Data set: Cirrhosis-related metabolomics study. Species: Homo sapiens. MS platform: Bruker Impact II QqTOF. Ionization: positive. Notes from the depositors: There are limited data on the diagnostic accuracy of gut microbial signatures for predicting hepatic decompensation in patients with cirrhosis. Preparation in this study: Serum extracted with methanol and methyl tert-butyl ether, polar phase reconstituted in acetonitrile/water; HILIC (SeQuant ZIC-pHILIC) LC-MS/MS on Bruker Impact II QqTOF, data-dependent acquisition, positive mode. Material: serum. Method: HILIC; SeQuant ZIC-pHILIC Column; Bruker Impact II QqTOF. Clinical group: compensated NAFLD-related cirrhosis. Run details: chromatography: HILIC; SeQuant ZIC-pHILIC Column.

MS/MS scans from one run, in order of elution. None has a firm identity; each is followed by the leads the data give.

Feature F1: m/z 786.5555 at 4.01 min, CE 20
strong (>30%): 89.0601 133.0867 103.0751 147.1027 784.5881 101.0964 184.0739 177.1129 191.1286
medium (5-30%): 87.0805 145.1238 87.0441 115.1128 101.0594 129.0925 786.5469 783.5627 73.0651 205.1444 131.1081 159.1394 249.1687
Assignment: Small ions: 89.0601 C4H9O2+, 87.0441 C4H7O2+. No confident formula. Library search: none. The spectrum may be mixed.

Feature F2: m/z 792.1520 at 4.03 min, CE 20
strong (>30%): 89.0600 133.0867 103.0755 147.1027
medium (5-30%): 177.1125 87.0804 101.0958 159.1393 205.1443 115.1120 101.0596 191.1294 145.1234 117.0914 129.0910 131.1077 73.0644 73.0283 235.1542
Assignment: Small ions: 89.0600 C4H9O2+, 73.0283 C3H5O2+. No confident formula. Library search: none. The spectrum may be mixed.

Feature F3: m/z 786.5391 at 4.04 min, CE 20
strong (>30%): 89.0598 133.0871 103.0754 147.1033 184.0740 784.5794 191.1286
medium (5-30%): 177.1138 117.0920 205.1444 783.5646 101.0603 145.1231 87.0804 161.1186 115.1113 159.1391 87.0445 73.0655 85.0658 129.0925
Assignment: Small ions: 89.0598 C4H9O2+, 87.0445 C4H7O2+. No confident formula. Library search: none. The spectrum may be mixed.

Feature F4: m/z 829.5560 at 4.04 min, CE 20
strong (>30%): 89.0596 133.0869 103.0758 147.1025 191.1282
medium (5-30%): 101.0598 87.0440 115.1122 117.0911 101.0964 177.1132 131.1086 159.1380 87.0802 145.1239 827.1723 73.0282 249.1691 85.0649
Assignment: Small ions: 89.0596 C4H9O2+, 87.0440 C4H7O2+, 73.0282 C3H5O2+. No confident formula. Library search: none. The spectrum may be mixed.

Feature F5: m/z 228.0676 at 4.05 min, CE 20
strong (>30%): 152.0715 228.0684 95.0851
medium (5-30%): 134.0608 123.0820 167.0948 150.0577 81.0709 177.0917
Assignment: Tentative formulas, best first: C10H14NO3S+ (score 0.59, explains 90%). If right, neutral C10H13NO3S, [M+H]+. Assuming C10H14NO3S+: fragment formulas: 152.0715 C8H10NO2+, 134.0608 C8H8NO+, 123.0820 C8H11O+, 95.0851 C7H11+, 81.0709 C6H9+. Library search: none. The spectrum may be mixed.

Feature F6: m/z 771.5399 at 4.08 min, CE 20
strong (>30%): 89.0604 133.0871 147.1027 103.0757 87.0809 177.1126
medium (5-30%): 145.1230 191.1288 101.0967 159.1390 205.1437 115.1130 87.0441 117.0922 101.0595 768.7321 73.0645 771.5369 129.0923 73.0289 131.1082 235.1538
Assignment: Small ions: 89.0604 C4H9O2+, 87.0441 C4H7O2+, 73.0289 C3H5O2+. No confident formula. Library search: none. The spectrum may be mixed.

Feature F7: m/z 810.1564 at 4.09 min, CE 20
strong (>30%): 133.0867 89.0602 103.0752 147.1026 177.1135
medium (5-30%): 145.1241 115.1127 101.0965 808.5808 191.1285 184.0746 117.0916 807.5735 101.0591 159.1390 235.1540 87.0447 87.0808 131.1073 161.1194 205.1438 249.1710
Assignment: Small ions: 89.0602 C4H9O2+, 87.0447 C4H7O2+. No confident formula. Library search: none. The spectrum may be mixed.

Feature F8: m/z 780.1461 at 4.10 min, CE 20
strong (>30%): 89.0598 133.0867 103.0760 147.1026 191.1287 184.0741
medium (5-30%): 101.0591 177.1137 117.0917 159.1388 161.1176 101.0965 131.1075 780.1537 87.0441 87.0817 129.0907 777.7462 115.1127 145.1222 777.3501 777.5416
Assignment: Small ions: 89.0598 C4H9O2+, 87.0441 C4H7O2+. No confident formula. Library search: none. The spectrum may be mixed.

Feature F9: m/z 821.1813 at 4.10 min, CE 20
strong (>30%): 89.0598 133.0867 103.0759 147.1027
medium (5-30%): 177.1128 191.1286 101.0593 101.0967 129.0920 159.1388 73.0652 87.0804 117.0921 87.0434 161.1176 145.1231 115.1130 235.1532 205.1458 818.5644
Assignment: Small ions: 89.0598 C4H9O2+, 87.0434 C4H7O2+. No confident formula. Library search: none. The spectrum may be mixed.

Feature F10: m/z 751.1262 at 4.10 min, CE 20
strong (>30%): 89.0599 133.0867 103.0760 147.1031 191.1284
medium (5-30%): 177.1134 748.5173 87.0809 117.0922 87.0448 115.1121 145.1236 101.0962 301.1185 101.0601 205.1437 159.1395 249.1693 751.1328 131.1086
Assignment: Small ions: 89.0599 C4H9O2+, 87.0448 C4H7O2+. No confident formula. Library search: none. The spectrum may be mixed.

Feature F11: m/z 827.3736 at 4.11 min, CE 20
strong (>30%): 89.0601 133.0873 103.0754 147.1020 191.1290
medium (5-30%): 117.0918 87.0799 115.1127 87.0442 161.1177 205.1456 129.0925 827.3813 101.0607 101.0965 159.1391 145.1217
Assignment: Small ions: 89.0601 C4H9O2+, 87.0442 C4H7O2+. No confident formula. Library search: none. The spectrum may be mixed.

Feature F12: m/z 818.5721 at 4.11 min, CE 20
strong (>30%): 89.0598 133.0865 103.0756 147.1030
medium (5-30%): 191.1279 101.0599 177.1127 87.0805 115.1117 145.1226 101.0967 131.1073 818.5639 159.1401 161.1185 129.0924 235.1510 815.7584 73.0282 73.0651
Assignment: Small ions: 89.0598 C4H9O2+, 73.0282 C3H5O2+. No confident formula. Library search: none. The spectrum may be mixed.

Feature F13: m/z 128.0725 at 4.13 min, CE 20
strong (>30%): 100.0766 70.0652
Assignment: Ion formula C6H10NO2+; adduct and structure open. Possibly formed in the source.
Peak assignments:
  100.0766: C5H10NO+ loss of CO
  70.0652: C4H8N+ loss of C2H2O2

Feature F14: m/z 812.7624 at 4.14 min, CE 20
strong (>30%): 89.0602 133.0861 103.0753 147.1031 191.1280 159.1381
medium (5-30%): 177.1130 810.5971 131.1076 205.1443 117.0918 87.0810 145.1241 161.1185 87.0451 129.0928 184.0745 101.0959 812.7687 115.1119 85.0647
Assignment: Small ions: 89.0602 C4H9O2+, 87.0451 C4H7O2+. No confident formula. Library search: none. The spectrum may be mixed.

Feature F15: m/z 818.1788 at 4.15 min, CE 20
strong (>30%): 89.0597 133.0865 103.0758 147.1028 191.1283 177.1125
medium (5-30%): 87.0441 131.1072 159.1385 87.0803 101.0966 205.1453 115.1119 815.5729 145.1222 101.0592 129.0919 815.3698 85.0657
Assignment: Small ions: 89.0597 C4H9O2+, 87.0441 C4H7O2+. No confident formula. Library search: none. The spectrum may be mixed.

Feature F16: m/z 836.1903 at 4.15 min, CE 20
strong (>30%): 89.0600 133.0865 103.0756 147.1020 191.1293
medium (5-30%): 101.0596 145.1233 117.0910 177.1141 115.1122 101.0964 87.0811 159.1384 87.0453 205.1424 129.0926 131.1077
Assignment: Small ions: 89.0600 C4H9O2+, 87.0453 C4H7O2+. No confident formula. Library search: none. The spectrum may be mixed.

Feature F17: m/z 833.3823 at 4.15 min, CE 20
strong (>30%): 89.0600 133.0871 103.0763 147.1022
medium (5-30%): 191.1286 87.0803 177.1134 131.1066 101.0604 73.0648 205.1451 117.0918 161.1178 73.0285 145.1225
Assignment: Small ions: 89.0600 C4H9O2+, 73.0285 C3H5O2+. No confident formula. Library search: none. The spectrum may be mixed.

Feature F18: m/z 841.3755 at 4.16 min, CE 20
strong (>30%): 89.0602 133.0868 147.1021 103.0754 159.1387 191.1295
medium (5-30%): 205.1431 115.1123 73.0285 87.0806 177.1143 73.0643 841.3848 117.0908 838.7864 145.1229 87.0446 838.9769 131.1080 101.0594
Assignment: Small ions: 89.0602 C4H9O2+, 87.0446 C4H7O2+, 73.0285 C3H5O2+. No confident formula. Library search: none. The spectrum may be mixed.

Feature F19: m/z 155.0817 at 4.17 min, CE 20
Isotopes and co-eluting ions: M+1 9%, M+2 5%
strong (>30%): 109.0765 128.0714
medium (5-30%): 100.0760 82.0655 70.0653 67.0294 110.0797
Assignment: [M+H]+ of C7H10N2O2, probably 1-(cyanomethyl)pyrrolidine-2-carboxylic acid, N#CCN1CCCC1C(=O)O. Likely class: Carboxylic acids and derivatives.
Peak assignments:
  128.0714: C6H10NO2+ loss of HCN
  109.0765: C6H9N2+ loss of CH2O2
  100.0760: C5H10NO+ loss of C2HNO
  82.0655: C5H8N+ loss of C2H3NO2
  70.0653: C4H8N+ pyrrolinium (proline/pyrrolidine immonium)
  67.0294: C3H3N2+ loss of C4H8O2
Ranked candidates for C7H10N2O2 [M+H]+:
  1-(cyanomethyl)pyrrolidine-2-carboxylic acid, N#CCN1CCCC1C(=O)O: 0.72
  other: 0.28

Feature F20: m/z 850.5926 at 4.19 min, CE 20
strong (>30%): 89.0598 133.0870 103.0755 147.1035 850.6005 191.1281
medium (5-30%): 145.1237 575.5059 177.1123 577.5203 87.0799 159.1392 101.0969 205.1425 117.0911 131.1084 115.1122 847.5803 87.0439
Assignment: Small ions: 89.0598 C4H9O2+, 87.0439 C4H7O2+. No confident formula. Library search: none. The spectrum may be mixed.

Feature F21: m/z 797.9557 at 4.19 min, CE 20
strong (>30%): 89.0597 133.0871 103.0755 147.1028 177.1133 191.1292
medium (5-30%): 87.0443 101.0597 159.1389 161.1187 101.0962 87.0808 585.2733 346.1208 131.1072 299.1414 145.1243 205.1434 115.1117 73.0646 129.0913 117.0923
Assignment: Small ions: 89.0597 C4H9O2+, 87.0443 C4H7O2+. No confident formula. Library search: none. The spectrum may be mixed.

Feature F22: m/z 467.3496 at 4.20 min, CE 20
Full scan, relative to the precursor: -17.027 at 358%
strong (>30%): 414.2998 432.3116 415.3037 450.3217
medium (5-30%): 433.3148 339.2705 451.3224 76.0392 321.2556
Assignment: Likely Glycoursodeoxycholic acid, CC(CCC(=O)NCC(=O)O)C1CCC2C3C(O)CC4CC(O)CCC4(C)C3CCC12C or a close isomer (C26H43NO5, [M+NH4]+). Likely class: Steroids and steroid derivatives.
Peak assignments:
  450.3217: C26H44NO5+ loss of NH3
  432.3116: C26H42NO4+ loss of H2O + NH3
  414.2998: C26H40NO3+ loss of 2 H2O + NH3
  339.2705: C24H35O+
  76.0392: C2H6NO2+
Ranked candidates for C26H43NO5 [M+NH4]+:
  Glycohyodeoxycholic acid, CC(CCC(=O)NCC(=O)O)C1CCC2C3CC(O)C4CC(O)CCC4(C)C3CCC12C: 0.10
  Glycoursodeoxycholic acid, CC(CCC(=O)NCC(=O)O)C1CCC2C3C(O)CC4CC(O)CCC4(C)C3CCC12C: 0.09
  glycodeoxycholic acid, CC(CCC(=O)NCC(=O)O)C1CCC2C3CCC4CC(O)CCC4(C)C3CC(O)C12C: 0.07
  other: 0.74
